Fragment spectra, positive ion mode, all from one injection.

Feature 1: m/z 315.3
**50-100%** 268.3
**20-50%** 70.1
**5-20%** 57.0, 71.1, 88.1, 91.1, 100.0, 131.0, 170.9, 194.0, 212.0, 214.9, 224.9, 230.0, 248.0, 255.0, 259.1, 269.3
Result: Best ion formula, uncertain: C18H39N2O2+. A better scan would help confirm this. (p = 0.86). Retention time: 16.7 min.

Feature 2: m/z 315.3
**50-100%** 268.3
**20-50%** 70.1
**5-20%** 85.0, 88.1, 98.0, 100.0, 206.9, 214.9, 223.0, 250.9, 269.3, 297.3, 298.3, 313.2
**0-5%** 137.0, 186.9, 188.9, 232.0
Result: Best ion formula, uncertain: C18H39N2O2+. A better scan would help confirm this. (p = 0.86). Retention time: 16.6 min.

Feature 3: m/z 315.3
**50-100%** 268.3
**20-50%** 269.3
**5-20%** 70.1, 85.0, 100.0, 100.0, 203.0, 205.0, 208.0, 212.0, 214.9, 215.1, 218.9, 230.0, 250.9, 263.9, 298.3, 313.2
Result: Best ion formula, uncertain: C18H39N2O2+. A better scan would help confirm this. Retention time: 16.6 min.

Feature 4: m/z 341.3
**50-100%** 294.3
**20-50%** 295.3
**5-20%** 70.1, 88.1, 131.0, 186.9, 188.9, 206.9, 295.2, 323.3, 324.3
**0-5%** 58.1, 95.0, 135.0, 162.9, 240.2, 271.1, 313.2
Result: Best ion formula, uncertain: C20H41N2O2+. (p = 0.63). Retention time: 17.4 min.

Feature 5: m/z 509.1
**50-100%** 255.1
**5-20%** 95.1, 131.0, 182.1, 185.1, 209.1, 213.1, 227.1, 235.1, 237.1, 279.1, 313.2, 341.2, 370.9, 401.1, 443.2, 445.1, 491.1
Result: Best ion formula, uncertain: C28H21N4O6+. A better scan would help confirm this. (p = 0.89). Retention time: 16.8 min.

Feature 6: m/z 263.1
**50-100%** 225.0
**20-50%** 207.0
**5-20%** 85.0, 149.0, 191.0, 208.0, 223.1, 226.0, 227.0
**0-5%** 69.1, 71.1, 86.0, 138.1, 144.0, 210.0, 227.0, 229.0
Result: Likely siloxane background ion. A better scan would help confirm this. (p = 0.93). Retention time: 17.2 min.

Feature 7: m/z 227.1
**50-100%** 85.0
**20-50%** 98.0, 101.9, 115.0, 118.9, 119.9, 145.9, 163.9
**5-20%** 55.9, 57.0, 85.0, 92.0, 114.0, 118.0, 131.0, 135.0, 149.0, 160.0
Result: Best ion formula, uncertain: C10H20NaO4+. A better scan would help confirm this. Retention time: 15.8 min.

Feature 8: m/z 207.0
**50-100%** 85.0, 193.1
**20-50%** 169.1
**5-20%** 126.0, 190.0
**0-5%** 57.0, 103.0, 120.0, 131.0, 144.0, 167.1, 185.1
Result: Likely calcium adduct ion: CaC9H11O3+. (p = 0.86). Retention time: 17.1 min.

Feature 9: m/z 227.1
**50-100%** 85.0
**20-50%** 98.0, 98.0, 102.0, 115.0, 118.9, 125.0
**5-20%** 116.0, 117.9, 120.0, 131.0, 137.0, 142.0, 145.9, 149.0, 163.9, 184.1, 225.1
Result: Best ion formula, uncertain: C10H20NaO4+. A better scan would help confirm this. Retention time: 15.8 min.

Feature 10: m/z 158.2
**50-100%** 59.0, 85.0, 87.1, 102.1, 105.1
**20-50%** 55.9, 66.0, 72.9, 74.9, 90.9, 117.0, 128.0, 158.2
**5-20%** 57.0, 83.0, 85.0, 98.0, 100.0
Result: Best ion formula, uncertain: C9H20NO+. Retention time: 17.5 min.

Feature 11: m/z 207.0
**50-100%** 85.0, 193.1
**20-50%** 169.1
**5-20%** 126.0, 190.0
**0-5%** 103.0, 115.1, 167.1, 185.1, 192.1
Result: Likely calcium adduct ion: CaC9H11O3+. (p = 0.86). Retention time: 17.2 min.

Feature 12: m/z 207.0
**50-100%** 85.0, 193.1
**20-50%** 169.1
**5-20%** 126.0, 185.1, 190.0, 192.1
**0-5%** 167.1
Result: Likely calcium adduct ion: CaC9H11O3+. (p = 0.86). Retention time: 17.2 min.

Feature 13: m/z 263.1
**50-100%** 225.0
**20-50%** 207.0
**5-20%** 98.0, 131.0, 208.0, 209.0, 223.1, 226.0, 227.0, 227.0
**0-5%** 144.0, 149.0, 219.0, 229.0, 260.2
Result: Likely siloxane background ion. (p = 0.95). Retention time: 17.2 min.

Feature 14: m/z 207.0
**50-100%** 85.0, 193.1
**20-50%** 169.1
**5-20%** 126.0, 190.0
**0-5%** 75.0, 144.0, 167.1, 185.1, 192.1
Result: Likely calcium adduct ion: CaC9H11O3+. (p = 0.86). Retention time: 17.2 min.

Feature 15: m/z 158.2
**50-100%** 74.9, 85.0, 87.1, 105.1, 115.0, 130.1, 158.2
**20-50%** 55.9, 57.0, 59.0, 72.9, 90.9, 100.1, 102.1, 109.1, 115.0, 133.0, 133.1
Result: Best ion formula, uncertain: C9H20NO+. A better scan would help confirm this. Retention time: 17.4 min.

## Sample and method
Acquired on: maXis
Study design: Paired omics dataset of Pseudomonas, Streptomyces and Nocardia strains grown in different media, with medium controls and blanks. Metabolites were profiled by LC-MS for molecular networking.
Run type: blank
Dataset: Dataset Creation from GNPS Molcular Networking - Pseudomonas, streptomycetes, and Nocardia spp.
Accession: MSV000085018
